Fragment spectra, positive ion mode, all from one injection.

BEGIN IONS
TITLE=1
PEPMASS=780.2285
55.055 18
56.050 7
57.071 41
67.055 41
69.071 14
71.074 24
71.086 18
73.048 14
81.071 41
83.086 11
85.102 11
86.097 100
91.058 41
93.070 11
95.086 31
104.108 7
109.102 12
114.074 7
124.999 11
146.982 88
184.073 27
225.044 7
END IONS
Small ions: 109.102 C8H13+, 104.108 C5H14NO+, 95.086 C7H11+, 93.070 C7H9+, 86.097 C5H12N+, 85.102 C6H13+, 83.086 C6H11+, 81.071 C6H9+, 71.086 C5H11+, 69.071 C5H9+, 67.055 C5H7+, 57.071 C4H9+, 56.050 C3H6N+, 55.055 C4H7+. No confident formula. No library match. RT 859 s.

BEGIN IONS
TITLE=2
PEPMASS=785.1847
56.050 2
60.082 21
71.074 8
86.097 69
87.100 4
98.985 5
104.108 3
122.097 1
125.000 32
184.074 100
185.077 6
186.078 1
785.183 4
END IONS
Small ions: 86.097 C5H12N+, 60.082 C3H10N+. No confident formula. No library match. RT 863 s.

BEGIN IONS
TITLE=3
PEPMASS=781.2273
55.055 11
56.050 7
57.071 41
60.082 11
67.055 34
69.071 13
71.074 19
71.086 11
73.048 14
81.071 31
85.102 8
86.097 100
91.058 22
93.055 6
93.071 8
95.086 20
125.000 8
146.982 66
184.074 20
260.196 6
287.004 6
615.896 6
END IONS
Small ions: 95.086 C7H11+, 93.071 C7H9+, 93.055 C3H9O3+, 86.097 C5H12N+, 85.102 C6H13+, 81.071 C6H9+, 71.086 C5H11+, 69.071 C5H9+, 67.055 C5H7+, 60.082 C3H10N+, 57.071 C4H9+, 56.050 C3H6N+, 55.055 C4H7+. No confident formula. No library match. RT 864 s.

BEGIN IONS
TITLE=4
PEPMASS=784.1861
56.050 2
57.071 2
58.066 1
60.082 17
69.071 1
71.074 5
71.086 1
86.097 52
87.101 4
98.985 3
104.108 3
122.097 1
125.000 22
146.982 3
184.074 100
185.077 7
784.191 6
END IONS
Small ions: 86.097 C5H12N+, 60.082 C3H10N+. No confident formula. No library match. RT 865 s.

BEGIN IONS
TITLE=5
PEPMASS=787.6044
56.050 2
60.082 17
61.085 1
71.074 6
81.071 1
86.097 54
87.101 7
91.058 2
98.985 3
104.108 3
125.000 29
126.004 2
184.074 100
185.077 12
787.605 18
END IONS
Ion formula C44H85NO8P+; adduct and structure open. Class: Glycerophospholipids. What was isolated is the M+1 isotope of that ion. RT 866 s.

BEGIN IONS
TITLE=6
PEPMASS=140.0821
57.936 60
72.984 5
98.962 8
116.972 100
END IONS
Ion C6H10N3O+, likely [M+H]+ of C6H9N3O; structure open. Some main peaks are unassigned, so the spectrum may be mixed. RT 887 s.

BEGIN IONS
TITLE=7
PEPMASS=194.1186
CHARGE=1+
58.066 47 C3H8N+
60.045 6 C2H6NO+
93.071 3
103.946 2
107.050 9 C7H7O+
107.086 2
115.965 2
135.045 74 C8H7O2+
135.117 8 C10H15+
152.144 3
176.072 3
194.118 100 precursor
END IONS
Tentatively (4-carboxyphenyl)methyl-trimethylazanium, C[N+](C)(C)Cc1ccc(C(=O)O)cc1 (C11H16NO2, [M]+). RT 927 s.
Candidates for C11H16NO2 [M]+, with the chance of each: (4-carboxyphenyl)methyl-trimethylazanium, C[N+](C)(C)Cc1ccc(C(=O)O)cc1 0.56 | (3-carboxyphenyl)methyl-trimethylazanium, C[N+](C)(C)Cc1cccc(C(=O)O)c1 0.06 | none of these 0.38

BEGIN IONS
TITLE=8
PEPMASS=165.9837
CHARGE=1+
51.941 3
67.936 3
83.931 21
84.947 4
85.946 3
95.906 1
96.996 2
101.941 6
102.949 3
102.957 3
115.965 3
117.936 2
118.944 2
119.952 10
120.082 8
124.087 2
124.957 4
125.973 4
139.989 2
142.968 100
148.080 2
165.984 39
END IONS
Reads as inorganic or metal-containing ion. RT 933 s.

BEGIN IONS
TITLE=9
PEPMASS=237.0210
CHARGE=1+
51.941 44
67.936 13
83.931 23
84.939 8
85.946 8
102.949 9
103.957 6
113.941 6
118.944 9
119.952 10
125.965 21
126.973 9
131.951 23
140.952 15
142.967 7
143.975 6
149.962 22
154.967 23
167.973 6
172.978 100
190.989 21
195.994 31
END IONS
Reads as inorganic or metal-containing ion. RT 937 s.

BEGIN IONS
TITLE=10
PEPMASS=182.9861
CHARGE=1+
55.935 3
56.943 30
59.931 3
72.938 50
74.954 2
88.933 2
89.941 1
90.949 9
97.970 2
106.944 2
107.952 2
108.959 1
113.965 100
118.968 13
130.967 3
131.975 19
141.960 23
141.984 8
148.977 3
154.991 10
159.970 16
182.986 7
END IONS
Reads as inorganic or metal-containing ion. RT 939 s.

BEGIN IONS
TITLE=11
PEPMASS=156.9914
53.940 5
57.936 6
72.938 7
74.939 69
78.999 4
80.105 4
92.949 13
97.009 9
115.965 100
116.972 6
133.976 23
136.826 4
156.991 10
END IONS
Reads as inorganic or metal-containing ion. RT 940 s.

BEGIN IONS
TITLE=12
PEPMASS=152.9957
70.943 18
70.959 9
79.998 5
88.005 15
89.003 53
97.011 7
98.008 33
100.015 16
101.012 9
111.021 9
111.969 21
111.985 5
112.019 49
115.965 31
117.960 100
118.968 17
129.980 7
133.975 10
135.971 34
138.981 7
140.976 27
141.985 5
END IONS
Reads as inorganic or metal-containing ion. RT 941 s.

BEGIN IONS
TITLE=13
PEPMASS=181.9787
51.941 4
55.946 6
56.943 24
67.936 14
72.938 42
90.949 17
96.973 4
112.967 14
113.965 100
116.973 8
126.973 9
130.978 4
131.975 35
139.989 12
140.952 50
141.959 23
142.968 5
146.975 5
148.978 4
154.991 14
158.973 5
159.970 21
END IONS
Reads as inorganic or metal-containing ion. RT 942 s.

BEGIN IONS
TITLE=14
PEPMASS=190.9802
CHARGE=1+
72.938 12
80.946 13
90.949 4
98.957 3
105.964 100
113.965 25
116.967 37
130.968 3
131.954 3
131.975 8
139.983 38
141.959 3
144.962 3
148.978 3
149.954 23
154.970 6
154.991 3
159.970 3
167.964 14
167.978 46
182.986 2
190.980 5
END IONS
Reads as inorganic or metal-containing ion. RT 950 s.

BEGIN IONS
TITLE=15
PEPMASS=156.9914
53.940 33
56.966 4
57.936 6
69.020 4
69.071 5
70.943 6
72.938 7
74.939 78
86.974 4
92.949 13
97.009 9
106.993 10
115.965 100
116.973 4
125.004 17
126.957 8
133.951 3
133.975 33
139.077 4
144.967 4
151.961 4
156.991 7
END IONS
Reads as inorganic or metal-containing ion. RT 960 s.

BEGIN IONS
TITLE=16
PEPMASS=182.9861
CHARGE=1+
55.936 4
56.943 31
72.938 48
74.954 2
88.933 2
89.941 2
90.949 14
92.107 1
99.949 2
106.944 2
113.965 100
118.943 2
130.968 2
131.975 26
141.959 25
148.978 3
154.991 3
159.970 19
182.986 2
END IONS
Reads as inorganic or metal-containing ion. RT 962 s.

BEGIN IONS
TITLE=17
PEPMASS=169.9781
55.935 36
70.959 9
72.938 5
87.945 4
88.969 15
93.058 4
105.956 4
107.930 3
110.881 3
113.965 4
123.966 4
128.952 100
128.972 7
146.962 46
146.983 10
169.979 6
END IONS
Reads as inorganic or metal-containing ion. RT 968 s.

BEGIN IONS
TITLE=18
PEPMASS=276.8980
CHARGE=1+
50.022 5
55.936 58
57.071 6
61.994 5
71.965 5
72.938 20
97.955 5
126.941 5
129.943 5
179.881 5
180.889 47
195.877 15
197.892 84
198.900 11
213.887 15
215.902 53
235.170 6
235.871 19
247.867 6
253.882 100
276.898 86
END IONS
Reads as inorganic or metal-containing ion. RT 979 s.

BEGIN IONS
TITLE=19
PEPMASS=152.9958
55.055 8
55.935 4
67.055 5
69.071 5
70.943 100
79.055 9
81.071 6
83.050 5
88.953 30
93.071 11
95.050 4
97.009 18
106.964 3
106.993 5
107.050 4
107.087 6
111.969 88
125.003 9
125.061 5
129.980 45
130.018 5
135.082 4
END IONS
No confident formula. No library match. RT 1002 s.

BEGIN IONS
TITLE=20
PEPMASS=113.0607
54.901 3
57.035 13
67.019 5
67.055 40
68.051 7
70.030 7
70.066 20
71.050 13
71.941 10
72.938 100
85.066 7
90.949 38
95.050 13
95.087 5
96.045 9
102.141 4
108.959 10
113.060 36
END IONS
Neutral losses: H2O to 95.050, C2H2O to 71.050, CH2O2 to 67.055. Small ions: 95.050 C6H7O+, 85.066 C5H9O+, 71.050 C4H7O+, 70.030 C3H4NO+, 68.051 C4H6N+, 67.055 C5H7+. No confident formula. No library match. RT 1042 s.

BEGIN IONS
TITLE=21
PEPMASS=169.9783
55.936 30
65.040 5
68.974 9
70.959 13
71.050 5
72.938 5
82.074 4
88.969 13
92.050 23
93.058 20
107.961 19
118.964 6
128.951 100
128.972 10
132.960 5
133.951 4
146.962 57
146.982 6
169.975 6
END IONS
Reads as inorganic or metal-containing ion. RT 1050 s.

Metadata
Source: Mus musculus
MS platform: Q Exactive
Preparation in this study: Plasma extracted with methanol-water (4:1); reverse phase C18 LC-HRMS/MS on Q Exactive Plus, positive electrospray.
Health: healthy
Method: C18 positive, Q Exactive Plus
Strain: C57Bl/6j
Material: blood plasma
Extract: methanol-water (4:1)
Treatment: control diet
Data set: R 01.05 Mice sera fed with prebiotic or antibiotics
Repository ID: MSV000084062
